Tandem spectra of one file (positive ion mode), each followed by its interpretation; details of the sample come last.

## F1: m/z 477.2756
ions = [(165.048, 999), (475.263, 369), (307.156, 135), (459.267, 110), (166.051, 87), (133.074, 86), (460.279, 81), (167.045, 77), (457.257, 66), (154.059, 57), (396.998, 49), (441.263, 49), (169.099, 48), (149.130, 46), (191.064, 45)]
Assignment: Best ion formula, uncertain: C29H37N2O4+. This scan alone may not settle the call. Much of the strong signal is not assigned to this ion. Eluted at 5.4 min.

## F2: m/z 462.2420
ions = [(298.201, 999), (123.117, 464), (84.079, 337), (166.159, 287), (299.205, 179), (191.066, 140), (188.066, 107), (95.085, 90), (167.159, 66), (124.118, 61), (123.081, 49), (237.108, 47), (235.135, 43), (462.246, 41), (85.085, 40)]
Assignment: Small ions: 166.159 C11H20N+, 123.117 C9H15+, 95.085 C7H11+. Eluted at 4.6 min.

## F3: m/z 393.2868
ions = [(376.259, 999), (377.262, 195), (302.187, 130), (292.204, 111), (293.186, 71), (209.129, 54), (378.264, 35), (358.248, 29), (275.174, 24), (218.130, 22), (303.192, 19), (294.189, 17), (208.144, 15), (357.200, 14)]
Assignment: [M+NH4]+ of C21H33N3O3; best candidate, uncertain: CC(C)(C)C(=O)Nc1cc(NC(=O)C(C)(C)C)cc(NC(=O)C(C)(C)C)c1. Eluted at 5.6 min.
Structure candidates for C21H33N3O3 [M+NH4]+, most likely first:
CC(C)(C)C(=O)Nc1cc(NC(=O)C(C)(C)C)cc(NC(=O)C(C)(C)C)c1: 0.67
N-[3,5-bis(2-methylbutanoylamino)phenyl]-2-methylbutanamide, CCC(C)C(=O)Nc1cc(NC(=O)C(C)CC)cc(NC(=O)C(C)CC)c1: 0.05
none of these: 0.28
Annotated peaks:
376.259: C21H34N3O3+ loss of NH3
302.187: C19H26O3+•
293.186: C16H25N2O3+
209.129: C11H17N2O2+

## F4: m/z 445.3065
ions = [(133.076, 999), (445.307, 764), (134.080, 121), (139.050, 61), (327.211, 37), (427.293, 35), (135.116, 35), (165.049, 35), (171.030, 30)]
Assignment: Small ions: 139.050 C6H7N2O2+, 133.076 C8H9N2+. Eluted at 5.1 min.

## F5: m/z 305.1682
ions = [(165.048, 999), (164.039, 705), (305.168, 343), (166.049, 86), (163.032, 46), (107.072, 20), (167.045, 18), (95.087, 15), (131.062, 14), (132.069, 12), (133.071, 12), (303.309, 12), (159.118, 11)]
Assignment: Formula candidates: C17H25N2OS+ (score 0.68, explains 62%). Top candidate: [M+H]+ of C17H24N2OS. Under C17H25N2OS+: fragments: 165.048 C8H9N2S+, 163.032 C8H7N2S+. Eluted at 5.9 min.

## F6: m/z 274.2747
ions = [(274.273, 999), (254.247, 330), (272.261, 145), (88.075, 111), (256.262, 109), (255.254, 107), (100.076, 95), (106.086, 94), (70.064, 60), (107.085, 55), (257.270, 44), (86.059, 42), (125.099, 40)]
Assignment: The ion is C16H36NO2+. Eluted at 5.4 min.
Annotated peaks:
274.273: C16H36NO2+ precursor
256.262: C16H34NO+ loss of H2O
107.085: C8H11+
106.086: C4H12NO2+
100.076: C5H10NO+
88.075: C4H10NO+
86.059: C4H8NO+
70.064: C4H8N+

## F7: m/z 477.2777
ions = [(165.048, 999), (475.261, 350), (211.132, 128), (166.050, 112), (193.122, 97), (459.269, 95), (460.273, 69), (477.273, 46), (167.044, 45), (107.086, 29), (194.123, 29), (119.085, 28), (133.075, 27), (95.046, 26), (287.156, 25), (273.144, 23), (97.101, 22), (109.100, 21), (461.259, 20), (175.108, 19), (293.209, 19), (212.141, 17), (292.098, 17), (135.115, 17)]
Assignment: Formula candidates: C26H41N2O4S+ (score 0.23, explains 81%). Eluted at 5.6 min.

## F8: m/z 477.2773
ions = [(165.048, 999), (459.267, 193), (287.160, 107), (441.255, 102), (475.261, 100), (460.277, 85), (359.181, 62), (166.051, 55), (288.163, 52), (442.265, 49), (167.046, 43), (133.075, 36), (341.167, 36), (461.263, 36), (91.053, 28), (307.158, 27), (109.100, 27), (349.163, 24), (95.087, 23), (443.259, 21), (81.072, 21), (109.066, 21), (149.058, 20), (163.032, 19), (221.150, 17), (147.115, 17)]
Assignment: Neutral losses: H2O to 459.267, 2 H2O to 441.255. Eluted at 5.5 min.

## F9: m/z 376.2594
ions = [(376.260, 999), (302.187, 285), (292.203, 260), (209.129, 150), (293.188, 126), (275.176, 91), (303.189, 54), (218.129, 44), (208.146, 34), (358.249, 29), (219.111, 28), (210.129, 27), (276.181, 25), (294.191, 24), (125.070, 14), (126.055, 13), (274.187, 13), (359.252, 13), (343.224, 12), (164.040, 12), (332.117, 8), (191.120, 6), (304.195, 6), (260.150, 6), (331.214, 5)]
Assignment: Likely CC(C)(C)C(=O)Nc1cc(NC(=O)C(C)(C)C)cc(NC(=O)C(C)(C)C)c1 (C21H33N3O3, [M+H]+). Eluted at 5.5 min.
Structure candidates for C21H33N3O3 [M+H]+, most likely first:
CC(C)(C)C(=O)Nc1cc(NC(=O)C(C)(C)C)cc(NC(=O)C(C)(C)C)c1: 0.70
none of these: 0.30
Annotated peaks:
376.260: C21H34N3O3+ precursor
358.249: C21H32N3O2+ loss of H2O
293.188: C19H23N3+•
292.203: C18H28O3+•
275.176: C16H23N2O2+
209.129: C11H17N2O2+
208.146: C13H20O2+•
126.055: C6H8NO2+

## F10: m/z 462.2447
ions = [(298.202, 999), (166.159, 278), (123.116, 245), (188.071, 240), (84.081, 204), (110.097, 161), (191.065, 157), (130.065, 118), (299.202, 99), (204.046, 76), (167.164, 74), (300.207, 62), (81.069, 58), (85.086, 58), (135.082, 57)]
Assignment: Small ions: 166.159 C11H20N+, 130.065 C9H8N+, 123.116 C9H15+, 110.097 C7H12N+, 84.081 C5H10N+. Commonly read as 84.081 (lysine or pipecolate immonium), though other structures fit. Eluted at 4.6 min.

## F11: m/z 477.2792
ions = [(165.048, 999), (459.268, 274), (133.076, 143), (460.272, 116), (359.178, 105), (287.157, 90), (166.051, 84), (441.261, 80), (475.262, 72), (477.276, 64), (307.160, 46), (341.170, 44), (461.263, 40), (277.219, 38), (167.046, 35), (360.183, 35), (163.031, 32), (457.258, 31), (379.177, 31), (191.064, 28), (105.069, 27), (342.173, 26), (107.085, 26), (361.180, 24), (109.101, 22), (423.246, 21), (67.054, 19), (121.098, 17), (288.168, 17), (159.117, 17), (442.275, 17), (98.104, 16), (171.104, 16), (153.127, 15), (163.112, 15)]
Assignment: Neutral losses: H2O to 459.268. Small ions: 133.076 C8H9N2+. Formula candidates: C26H41N2O4S+ (score 0.34, explains 58%). Eluted at 5.4 min.

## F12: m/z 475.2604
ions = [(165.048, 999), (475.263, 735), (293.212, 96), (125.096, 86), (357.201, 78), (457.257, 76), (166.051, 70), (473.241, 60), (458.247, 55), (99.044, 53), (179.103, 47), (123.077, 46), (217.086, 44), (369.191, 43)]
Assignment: Small ions: 125.096 C8H13O+, 99.044 C5H7O2+. Eluted at 6.0 min.

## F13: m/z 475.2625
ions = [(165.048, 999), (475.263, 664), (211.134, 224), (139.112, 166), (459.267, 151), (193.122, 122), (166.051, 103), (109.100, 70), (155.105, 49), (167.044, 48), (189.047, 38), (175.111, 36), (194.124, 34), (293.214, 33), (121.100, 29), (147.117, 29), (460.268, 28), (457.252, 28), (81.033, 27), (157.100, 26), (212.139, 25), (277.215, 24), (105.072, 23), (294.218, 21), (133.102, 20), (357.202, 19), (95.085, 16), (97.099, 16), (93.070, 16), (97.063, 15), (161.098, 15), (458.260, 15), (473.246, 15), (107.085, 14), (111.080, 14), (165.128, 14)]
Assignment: Small ions: 139.112 C9H15O+, 109.100 C8H13+. Eluted at 5.7 min.

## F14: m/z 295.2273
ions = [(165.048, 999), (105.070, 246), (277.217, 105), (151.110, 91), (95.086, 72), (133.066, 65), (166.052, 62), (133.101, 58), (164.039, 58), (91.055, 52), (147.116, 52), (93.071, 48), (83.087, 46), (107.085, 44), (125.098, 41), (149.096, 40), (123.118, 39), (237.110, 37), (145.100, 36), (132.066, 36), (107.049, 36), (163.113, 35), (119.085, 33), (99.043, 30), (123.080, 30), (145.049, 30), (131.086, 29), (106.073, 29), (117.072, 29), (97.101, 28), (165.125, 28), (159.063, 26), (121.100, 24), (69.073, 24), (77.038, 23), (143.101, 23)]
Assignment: The ion is C18H31O3+. This scan alone may not settle the call. Much of the strong signal is not assigned to this ion. Eluted at 4.7 min.

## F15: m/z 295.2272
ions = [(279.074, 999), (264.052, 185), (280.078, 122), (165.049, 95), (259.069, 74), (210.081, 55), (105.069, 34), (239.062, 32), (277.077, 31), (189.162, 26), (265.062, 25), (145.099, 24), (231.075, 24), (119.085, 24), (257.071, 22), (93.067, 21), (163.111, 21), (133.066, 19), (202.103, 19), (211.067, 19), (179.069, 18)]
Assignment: The ion is C18H31O3+. This scan alone may not settle the call. Much of the strong signal is not assigned to this ion. Eluted at 4.8 min.

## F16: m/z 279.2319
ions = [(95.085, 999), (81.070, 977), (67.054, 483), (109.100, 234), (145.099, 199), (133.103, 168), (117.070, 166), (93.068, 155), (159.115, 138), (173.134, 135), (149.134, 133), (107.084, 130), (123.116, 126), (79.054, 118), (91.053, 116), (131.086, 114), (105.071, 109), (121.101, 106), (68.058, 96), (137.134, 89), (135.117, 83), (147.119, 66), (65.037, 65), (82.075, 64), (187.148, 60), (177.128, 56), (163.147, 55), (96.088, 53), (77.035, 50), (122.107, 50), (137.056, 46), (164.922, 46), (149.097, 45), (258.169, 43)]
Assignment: The ion is C18H31O2+. Likely class: Fatty Acyls. This scan alone may not settle the call. Eluted at 6.5 min.
Annotated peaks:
177.128: C12H17O+
149.097: C10H13O+
135.117: C10H15+
131.086: C10H11+
123.116: C9H15+
121.101: C9H13+
117.070: C9H9+
107.084: C8H11+
95.085: C7H11+
91.053: C7H7+
81.070: C6H9+
79.054: C6H7+
67.054: C5H7+

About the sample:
Sample origin: Ceratotherium simum simum
Acquired on: maXis
Preparation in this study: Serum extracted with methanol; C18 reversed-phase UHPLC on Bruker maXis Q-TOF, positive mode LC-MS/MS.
Study design: Serum metabolomes of three rhinoceros species (black, greater one-horned, southern white) were profiled by untargeted LC-MS/MS. Serum was analysed undigested and after in vitro digestion, with blanks, pools and standards as controls.
This injection: treatment: digested; extract: methanol; material: serum
Data set: SD Zoo - Rhino serum - 2020
Tags: Rhino, serum metabolome
